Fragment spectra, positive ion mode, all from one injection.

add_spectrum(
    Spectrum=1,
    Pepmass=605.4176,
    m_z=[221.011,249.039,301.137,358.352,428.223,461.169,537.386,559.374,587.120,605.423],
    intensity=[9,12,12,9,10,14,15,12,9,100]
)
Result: Tentative composition C30H62NaO10+. Another ion of the same compound would help confirm this. Elutes at 383 s.

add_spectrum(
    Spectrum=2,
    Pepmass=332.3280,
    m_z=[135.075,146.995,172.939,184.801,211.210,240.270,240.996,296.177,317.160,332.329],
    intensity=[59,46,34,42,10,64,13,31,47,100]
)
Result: Tentative composition C23H42N+. A better scan would help confirm this. Much of the strong signal is not assigned to this ion. Elutes at 474 s.

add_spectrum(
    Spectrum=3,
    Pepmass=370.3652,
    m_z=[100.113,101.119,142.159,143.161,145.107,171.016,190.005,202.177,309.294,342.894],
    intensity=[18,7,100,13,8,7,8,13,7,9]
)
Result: Tentative composition C23H48NO2+. A better scan would help confirm this. Elutes at 367 s.
Assigned peaks: m/z 100.113 C6H14N+; m/z 142.159 C9H20N+

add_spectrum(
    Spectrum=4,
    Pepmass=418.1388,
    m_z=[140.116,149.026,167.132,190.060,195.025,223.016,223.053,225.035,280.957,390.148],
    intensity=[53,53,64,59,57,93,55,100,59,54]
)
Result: Tentative composition C22H25ClNO5+. Elutes at 289 s.
Assigned peaks: m/z 223.016 C11H8ClO3+; m/z 390.148 C21H25ClNO4+
Possible structures for C22H26ClNO6 [M+H-H2O]+ (probability): 0.30 CCc1cc(=O)oc2cc(OC(C)C(=O)NCC3CCC(C(=O)O)CC3)c(Cl)cc12; 0.05 Cc1c(C)c2cc(Cl)c(OC(C)C(=O)NCC3CCC(C(=O)O)CC3)cc2oc1=O; 0.65 something else

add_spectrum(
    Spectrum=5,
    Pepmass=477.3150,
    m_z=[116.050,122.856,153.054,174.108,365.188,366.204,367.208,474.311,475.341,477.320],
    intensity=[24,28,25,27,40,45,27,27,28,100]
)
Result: Tentative composition C26H46NaO6+. A better scan would help confirm this. Much of the strong signal is not assigned to this ion. Elutes at 477 s.

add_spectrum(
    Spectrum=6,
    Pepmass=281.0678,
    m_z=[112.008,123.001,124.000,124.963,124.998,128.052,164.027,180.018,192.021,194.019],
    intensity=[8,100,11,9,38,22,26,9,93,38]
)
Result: Tentative composition C13H14ClN2O3+. Elutes at 283 s.
Assigned peaks: m/z 123.001 C7H4Cl+; m/z 124.998 C4HN2O3+; m/z 164.027 C9H7ClN+; m/z 192.021 C10H7ClNO+
Possible structures for C13H13ClN2O3 [M+H]+ (probability): 0.14 2-[(5-chloro-1-methylindole-2-carbonyl)amino]propanoic acid, CC(NC(=O)c1cc2cc(Cl)ccc2n1C)C(=O)O; 0.86 something else

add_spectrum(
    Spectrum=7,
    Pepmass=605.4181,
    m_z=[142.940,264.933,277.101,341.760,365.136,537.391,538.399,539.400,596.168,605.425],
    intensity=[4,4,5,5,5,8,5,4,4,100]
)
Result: Tentative composition C30H62NaO10+. Another ion of the same compound would help confirm this. Elutes at 387 s.

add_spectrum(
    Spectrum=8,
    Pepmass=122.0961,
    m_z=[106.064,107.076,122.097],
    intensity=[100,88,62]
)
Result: [M+H]+ of C8H11N; best candidate, uncertain: N,N-Dimethylaniline, CN(C)c1ccccc1. Likely class: Pyridines and derivatives. Elutes at 449 s.
Assigned peaks: m/z 106.064 C7H8N+; m/z 122.097 precursor
Possible structures for C8H11N [M+H]+ (probability): 0.58 N,N-Dimethylaniline, CN(C)c1ccccc1; 0.05 2,4,6-Trimethylpyridine, Cc1cc(C)nc(C)c1; 0.37 something else

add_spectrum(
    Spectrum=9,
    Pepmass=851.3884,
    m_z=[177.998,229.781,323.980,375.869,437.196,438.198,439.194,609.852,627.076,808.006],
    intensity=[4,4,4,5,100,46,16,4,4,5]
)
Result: Tentative composition C48H60NaO12+. A better scan would help confirm this. Elutes at 321 s.
Possible structures for C24H30O6 [2M+Na]+ (probability): 0.30 Eplerenone, COC(=O)C1CC2=CC(=O)CCC2(C)C23OC2CC2(C)C(CCC24CCC(=O)O4)C13; 0.70 something else

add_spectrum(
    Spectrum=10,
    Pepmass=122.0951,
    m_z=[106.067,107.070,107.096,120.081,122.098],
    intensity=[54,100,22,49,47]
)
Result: The ion is C8H12N+. A better scan would help confirm this. Elutes at 467 s.

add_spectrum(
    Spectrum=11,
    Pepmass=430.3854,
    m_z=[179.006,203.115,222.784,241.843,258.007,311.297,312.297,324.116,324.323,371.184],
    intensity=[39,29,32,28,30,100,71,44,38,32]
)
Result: Tentative composition C25H52NO4+. A better scan would help confirm this. Much of the strong signal is not assigned to this ion. Elutes at 379 s.

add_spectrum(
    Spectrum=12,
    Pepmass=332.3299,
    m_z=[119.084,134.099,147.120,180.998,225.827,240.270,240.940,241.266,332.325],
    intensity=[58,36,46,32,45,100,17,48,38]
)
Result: Tentatively Benzyl-dimethyl-tetradecylammonium, CCCCCCCCCCCCCC[N+](C)(C)Cc1ccccc1 or a related isomer (C23H42N, [M]+). Much of the strong signal is not assigned to this ion. Elutes at 358 s.

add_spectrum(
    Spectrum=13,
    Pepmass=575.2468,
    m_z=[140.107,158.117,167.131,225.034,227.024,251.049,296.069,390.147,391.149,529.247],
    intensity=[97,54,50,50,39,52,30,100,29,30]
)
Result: Precursor loses CH2O2 to 529.247. No formula scored well. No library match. Elutes at 292 s.

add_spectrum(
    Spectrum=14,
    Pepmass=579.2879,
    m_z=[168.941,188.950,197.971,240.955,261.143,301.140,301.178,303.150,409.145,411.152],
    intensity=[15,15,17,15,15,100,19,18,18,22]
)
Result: Tentative composition C32H44NaO8+. A better scan would help confirm this. Much of the strong signal is not assigned to this ion. Elutes at 378 s.

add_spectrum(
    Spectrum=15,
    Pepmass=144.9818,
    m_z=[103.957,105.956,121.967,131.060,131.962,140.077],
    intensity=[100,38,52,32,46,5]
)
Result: Tentative composition C5H2N2NaS+. A better scan would help confirm this. Much of the strong signal is not assigned to this ion. Elutes at 470 s.

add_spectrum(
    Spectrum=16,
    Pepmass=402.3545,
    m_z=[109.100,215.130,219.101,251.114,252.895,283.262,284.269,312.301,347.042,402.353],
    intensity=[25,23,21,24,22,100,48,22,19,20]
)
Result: Tentative composition C23H48NO4+. A better scan would help confirm this. Elutes at 352 s.

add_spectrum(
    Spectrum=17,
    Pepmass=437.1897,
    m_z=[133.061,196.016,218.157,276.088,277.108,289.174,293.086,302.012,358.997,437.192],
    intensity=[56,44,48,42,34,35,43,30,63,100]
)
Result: Tentative composition C24H30NaO6+. Another ion of the same compound would help confirm this. Much of the strong signal is not assigned to this ion. Elutes at 336 s.

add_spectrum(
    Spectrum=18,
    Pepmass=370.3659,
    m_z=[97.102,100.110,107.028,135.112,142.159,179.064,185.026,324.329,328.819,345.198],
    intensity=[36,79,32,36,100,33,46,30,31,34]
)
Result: Tentative composition C23H48NO2+. A better scan would help confirm this. Much of the strong signal is not assigned to this ion. Elutes at 368 s.

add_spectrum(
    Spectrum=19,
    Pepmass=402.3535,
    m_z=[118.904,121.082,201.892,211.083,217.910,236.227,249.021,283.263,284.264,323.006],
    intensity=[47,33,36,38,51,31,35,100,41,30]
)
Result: Tentative composition C23H48NO4+. A better scan would help confirm this. Much of the strong signal is not assigned to this ion. Elutes at 354 s.

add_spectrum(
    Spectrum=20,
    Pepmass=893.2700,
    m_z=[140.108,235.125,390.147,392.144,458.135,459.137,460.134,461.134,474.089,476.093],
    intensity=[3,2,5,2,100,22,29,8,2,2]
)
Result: Ion C44H52Cl2N2NaO12+, likely [2M+Na]+ of C22H26ClNO6; structure open. Another ion of the same compound would help confirm this. Elutes at 291 s.

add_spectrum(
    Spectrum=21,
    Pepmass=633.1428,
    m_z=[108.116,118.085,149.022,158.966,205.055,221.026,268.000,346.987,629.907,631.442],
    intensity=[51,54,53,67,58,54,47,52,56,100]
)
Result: Tentative composition C27H30NaO16+. A better scan would help confirm this. Much of the strong signal is not assigned to this ion. Elutes at 470 s.

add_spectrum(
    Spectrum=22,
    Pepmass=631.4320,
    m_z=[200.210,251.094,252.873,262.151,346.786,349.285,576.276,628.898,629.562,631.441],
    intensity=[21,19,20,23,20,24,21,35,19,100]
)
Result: No formula scored well. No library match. Elutes at 464 s.

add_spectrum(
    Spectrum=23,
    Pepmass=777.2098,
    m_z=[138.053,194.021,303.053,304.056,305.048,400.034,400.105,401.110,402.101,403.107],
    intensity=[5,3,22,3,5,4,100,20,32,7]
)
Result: Tentatively CC(NC(=O)c1cc2cc(Cl)ccc2n1C)C(=O)N1CCCC1C(=O)O or a related isomer (C18H20ClN3O4, [2M+Na]+). Another ion of the same compound would help confirm this. Elutes at 281 s.

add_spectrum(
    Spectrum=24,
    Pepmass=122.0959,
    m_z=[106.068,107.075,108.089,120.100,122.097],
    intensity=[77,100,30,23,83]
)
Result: Tentative composition C8H12N+. Much of the strong signal is not assigned to this ion. Elutes at 478 s.

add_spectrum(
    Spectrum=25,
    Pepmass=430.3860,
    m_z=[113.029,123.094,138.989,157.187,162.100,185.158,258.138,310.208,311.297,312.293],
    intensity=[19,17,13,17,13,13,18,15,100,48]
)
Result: Tentative composition C25H52NO4+. A better scan would help confirm this. Elutes at 377 s.

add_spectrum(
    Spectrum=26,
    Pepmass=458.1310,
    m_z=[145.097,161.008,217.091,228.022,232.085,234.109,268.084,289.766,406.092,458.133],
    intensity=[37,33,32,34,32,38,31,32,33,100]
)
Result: Ion C22H26ClNNaO6+, likely [M+Na]+ of C22H26ClNO6; structure open. Another ion of the same compound would help confirm this. Elutes at 288 s.
Assigned peaks: m/z 228.022 C13H7ClNO+; m/z 232.085 C12H16ClNNa+; m/z 234.109 C11H17NNaO3+; m/z 458.133 precursor

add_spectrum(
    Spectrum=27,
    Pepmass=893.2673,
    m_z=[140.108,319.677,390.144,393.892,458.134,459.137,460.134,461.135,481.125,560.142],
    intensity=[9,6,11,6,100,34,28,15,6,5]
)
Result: Tentative composition C44H52Cl2N2NaO12+. Another ion of the same compound would help confirm this. Elutes at 292 s.
Assigned peaks: m/z 140.108 C8H14NO+

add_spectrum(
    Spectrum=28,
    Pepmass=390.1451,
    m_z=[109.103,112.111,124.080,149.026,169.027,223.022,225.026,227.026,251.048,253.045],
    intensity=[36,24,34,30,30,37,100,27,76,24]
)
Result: Tentative composition C21H25ClNO4+. May be an in-source fragment. Elutes at 290 s.

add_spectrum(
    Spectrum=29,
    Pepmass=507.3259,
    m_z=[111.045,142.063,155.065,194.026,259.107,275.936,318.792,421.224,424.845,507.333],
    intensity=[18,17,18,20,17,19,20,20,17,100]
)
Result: Tentative composition C29H47O7+. A better scan would help confirm this. Much of the strong signal is not assigned to this ion. Elutes at 380 s.

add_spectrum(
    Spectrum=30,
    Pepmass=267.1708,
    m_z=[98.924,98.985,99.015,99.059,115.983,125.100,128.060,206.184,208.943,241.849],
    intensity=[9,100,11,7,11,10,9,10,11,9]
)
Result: Tentative composition C12H28O4P+. Elutes at 351 s.
Assigned peaks: m/z 98.985 H4O4P+
Possible structures for C12H27O4P [M+H]+ (probability): 0.16 Tributyl phosphate, CCCCOP(=O)(OCCCC)OCCCC; 0.03 Triisobutyl phosphate, CC(C)COP(=O)(OCC(C)C)OCC(C)C; 0.81 something else

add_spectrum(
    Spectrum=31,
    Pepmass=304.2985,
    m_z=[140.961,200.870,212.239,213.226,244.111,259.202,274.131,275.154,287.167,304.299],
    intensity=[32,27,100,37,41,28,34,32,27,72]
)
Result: Tentative composition C21H38N+. Much of the strong signal is not assigned to this ion. Elutes at 471 s.

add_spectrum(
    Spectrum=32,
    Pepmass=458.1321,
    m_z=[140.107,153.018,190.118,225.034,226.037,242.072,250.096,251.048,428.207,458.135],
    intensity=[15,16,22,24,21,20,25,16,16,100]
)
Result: Ion C22H26ClNNaO6+, likely [M+Na]+ of C22H26ClNO6; structure open. Likely class: Coumarins and derivatives. Another ion of the same compound would help confirm this. Elutes at 291 s.
Assigned peaks: m/z 140.107 C8H14NO+; m/z 226.037 C9H8NO6+; m/z 250.096 C12H18ClNNaO+; m/z 458.135 precursor

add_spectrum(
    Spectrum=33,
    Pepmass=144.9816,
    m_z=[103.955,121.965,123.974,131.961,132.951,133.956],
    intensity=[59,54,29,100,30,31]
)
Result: Likely iron adduct ion: FeC3H7NO2+. Elutes at 469 s.

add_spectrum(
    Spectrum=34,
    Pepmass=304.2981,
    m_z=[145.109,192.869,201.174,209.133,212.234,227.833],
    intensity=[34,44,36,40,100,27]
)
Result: Tentative composition C21H38N+. A better scan would help confirm this. Much of the strong signal is not assigned to this ion. Elutes at 348 s.

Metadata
Instrument: maXis
Method: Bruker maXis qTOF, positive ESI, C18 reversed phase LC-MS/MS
Run type: standard
Material: natural product library compound MLS002473214
Data set: NIH Natural Products Library
